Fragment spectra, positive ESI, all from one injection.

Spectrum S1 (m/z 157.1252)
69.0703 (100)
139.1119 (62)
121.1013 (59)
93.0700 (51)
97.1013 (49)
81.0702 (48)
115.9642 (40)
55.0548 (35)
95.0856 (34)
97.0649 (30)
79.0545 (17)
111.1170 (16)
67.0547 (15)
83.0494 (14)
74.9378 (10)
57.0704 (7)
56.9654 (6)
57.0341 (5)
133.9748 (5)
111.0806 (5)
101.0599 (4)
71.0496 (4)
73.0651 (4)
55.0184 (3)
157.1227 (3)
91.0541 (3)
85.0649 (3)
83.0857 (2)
Unknown. RT 7.2 min.

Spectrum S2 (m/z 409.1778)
159.1172 (100) [C12H15+]
185.1327 (46) [C14H17+]
213.1276 (42) [C15H17O+]
231.1382 (29) [C15H19O2+]
409.1783 (21) [C20H29N2O5S+ precursor]
157.1015 (17) [C12H13+]
69.0704 (15) [C5H9+]
187.1482 (12) [C14H19+]
306.1551 (11)
288.1421 (11) [C17H22NOS+]
143.1430 (11) [C9H19O+]
183.1169 (11) [C14H15+]
263.1111 (10) [C15H19O2S+]
145.0848 (10)
195.1175 (10) [C15H15+]
245.1009 (8)
143.0860 (8) [C11H11+]
217.1055 (8) [C14H17S+]
144.0817 (7) [C10H10N+]
70.0657 (7) [C4H8N+]
83.0861 (6) [C6H11+]
105.0187 (6) [C3H5O4+]
85.0288 (6) [C4H5O2+]
131.0858 (5) [C10H11+]
188.0712 (5) [C11H10NO2+]
127.0397 (5) [C6H7O3+]
76.0220 (4) [C2H6NS+]
161.1329 (4) [C12H17+]
Ion C20H29N2O5S+, likely [M+H]+ of C20H28N2O5S; structure open. Class: Carboxylic acids and derivatives. RT 7.3 min.
Candidates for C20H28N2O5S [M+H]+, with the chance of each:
  C=C1CCC2C(CSCC(N)C(=O)NCC(=O)O)C(=O)OC2C2C(=C)CCC12 (in silico), p=12%
  none of these, p=88%

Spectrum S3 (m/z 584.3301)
86.0966 (100) [C5H12N+]
197.1286 (29) [C10H17N2O2+]
102.0550 (28) [C4H8NO2+]
354.1679 (12) [C18H26O7+•]
84.0445 (10) [C4H6NO+]
225.1240 (10) [C11H17N2O3+]
231.1712 (8) [C11H23N2O3+]
72.0812 (5) [C4H10N+]
70.0655 (4) [C4H8N+]
69.0704 (4) [C5H9+]
118.0862 (3)
129.0662 (3)
326.1714 (3)
215.1406 (2)
439.2541 (2)
243.1344 (2)
Ion C27H46N5O9+, likely [M+H]+ of C27H45N5O9; structure open. RT 7.5 min.
Candidates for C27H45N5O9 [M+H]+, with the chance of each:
  CCC(C)C(NC(=O)C1CCC(=O)N1)C(=O)NC(CCC(=O)O)C(=O)NC(C(=O)NC(C(=O)O)C(C)C)C(C)CC (in silico), p=15%
  none of these, p=85%

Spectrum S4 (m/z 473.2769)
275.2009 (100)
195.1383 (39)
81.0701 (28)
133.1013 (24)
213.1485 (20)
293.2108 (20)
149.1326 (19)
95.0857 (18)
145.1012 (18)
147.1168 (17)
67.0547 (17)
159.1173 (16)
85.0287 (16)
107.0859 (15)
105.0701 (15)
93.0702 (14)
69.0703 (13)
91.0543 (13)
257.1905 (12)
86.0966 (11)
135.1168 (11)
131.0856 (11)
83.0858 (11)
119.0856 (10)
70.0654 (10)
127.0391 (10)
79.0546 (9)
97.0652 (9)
Low-mass fragments fit 159.1173 C12H15+, 149.1326 C11H17+, 147.1168 C11H15+, 145.1012 C11H13+, 135.1168 C10H15+, 133.1013 C10H13+, 131.0856 C10H11+, 127.0391 C6H7O3+, 119.0856 C9H11+, 107.0859 C8H11+, 105.0701 C8H9+, 97.0652 C6H9O+, 95.0857 C7H11+, 93.0702 C7H9+, 91.0543 C7H7+, 86.0966 C5H12N+, 85.0287 C4H5O2+, 83.0858 C6H11+, 81.0701 C6H9+, 79.0546 C6H7+, 70.0654 C4H8N+, 69.0703 C5H9+, 67.0547 C5H7+. Candidate ion formulas, none certain: C25H37N4O5+ (score 0.15, explains 100%). RT 7.8 min.

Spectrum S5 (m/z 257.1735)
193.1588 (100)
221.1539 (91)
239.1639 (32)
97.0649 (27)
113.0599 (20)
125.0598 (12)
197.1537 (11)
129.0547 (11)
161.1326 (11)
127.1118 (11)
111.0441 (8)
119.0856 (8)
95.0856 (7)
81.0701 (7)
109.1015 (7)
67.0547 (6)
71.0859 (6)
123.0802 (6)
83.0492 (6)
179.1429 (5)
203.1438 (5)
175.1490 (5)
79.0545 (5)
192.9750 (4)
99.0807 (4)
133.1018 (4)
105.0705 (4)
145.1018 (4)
Neutral losses: H2O to 239.1639. Low-mass fragments fit 129.0547 C6H9O3+, 127.1118 C8H15O+, 125.0598 C7H9O2+, 123.0802 C8H11O+, 113.0599 C6H9O2+, 111.0441 C6H7O2+, 109.1015 C8H13+, 97.0649 C6H9O+, 95.0856 C7H11+, 83.0492 C5H7O+, 81.0701 C6H9+, 71.0859 C5H11+, 67.0547 C5H7+. RT 7.9 min.

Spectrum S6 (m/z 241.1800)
71.0859 (100) [C5H11+]
99.0805 (83) [C6H11O+]
223.1695 (63) [C14H23O2+ loss of H2O]
205.1589 (51) [C14H21O+ loss of 2 H2O]
107.0856 (20) [C8H11+]
121.1012 (17) [C9H13+]
187.1482 (17) [C14H19+ loss of 3 H2O]
139.1119 (15) [C9H15O+]
79.0545 (14) [C6H7+]
135.0805 (13)
93.0700 (12) [C7H9+]
149.0965 (12)
81.0701 (10) [C6H9+]
177.1645 (9) [C13H21+ loss of CH2O2 + H2O]
163.1481 (9) [C12H19+ loss of C2H6O3]
109.1011 (8) [C8H13+]
95.0856 (7) [C7H11+]
109.0649 (7) [C7H9O+]
113.0964 (7) [C7H13O+]
131.0860 (6) [C10H11+]
85.1015 (6) [C6H13+]
98.9758 (6)
145.1019 (5) [C11H13+ loss of C3H12O3]
153.0913 (5) [C9H13O2+ loss of C5H12O]
137.0967 (5) [C9H13O+]
241.1809 (4) [C14H25O3+ precursor]
97.0654 (4) [C6H9O+]
67.0549 (4) [C5H7+]
A weak lead: FA 14:2;O, C14H24O3, [M+H]+. RT 8.3 min.

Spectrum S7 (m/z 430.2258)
193.1230 (100) [C12H17O2+]
291.1954 (92) [C18H27O3+]
309.2065 (59) [C18H29O4+]
146.0269 (55) [C5H8NO2S+]
125.0963 (45) [C8H13O+]
123.0804 (45) [C8H11O+]
273.1858 (36) [C18H25O2+]
211.1335 (36) [C12H19O3+]
81.0702 (35) [C6H9+]
233.1546 (25) [C15H21O2+]
119.0856 (22) [C9H11+]
97.1012 (22) [C7H13+]
189.1123 (22) [C9H17O4+]
93.0700 (17) [C7H9+]
83.0857 (17) [C6H11+]
67.0547 (15) [C5H7+]
100.0218 (14) [C4H6NS+]
121.1009 (14) [C9H13+]
91.0542 (13) [C7H7+]
131.0858 (13) [C10H11+]
69.0703 (12) [C5H9+]
70.0656 (11) [C4H8N+]
145.1019 (11) [C11H13+]
111.0808 (11) [C7H11O+]
214.0902 (11) [C10H16NO2S+]
133.1010 (11) [C10H13+]
175.1111 (10) [C12H15O+]
171.1023 (10) [C9H15O3+]
Ion C21H36NO6S+, likely [M+H]+ of C21H35NO6S; structure open. RT 8.4 min.

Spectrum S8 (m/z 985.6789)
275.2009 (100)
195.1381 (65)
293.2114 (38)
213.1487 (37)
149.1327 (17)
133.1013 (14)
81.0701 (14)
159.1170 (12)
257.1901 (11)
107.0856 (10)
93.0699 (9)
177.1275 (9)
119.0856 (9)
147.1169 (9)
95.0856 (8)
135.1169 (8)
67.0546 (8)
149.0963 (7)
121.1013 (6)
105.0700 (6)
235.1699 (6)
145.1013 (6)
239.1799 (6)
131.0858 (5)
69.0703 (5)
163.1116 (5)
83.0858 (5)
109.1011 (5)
Low-mass fragments fit 163.1116 C11H15O+, 159.1170 C12H15+, 149.1327 C11H17+, 149.0963 C10H13O+, 147.1169 C11H15+, 145.1013 C11H13+, 135.1169 C10H15+, 133.1013 C10H13+, 131.0858 C10H11+, 121.1013 C9H13+, 119.0856 C9H11+, 107.0856 C8H11+, 105.0700 C8H9+, 95.0856 C7H11+, 93.0699 C7H9+, 81.0701 C6H9+, 69.0703 C5H9+, 67.0546 C5H7+. RT 8.8 min.

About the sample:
Source: Bacteroides thetaiotaomicron
Instrument: Q Exactive
Sample: method: C18 reverse phase, positive mode, Q Exactive; strain: VPI-5482; extract: C18 SPE, methanol-water (1:1); time: 72 h; medium: PSB; treatment: Lettuce extract
Title: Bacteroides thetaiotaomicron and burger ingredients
